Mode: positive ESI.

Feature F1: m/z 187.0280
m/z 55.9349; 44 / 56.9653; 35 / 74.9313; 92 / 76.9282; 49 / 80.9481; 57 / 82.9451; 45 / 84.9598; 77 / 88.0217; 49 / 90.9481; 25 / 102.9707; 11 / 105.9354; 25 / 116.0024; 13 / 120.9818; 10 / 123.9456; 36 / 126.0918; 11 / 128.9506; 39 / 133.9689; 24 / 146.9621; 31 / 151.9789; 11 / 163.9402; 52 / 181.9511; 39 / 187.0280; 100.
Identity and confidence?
Reads as inorganic or metal-containing ion. Confidence 0.65. Observed at 55 s.

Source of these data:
Source given for the study: environmental samples
MS platform: Q Exactive
Preparation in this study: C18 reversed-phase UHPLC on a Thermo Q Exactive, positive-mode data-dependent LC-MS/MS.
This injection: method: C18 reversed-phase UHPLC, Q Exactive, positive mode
Data set: EMP 500 Metabolomics
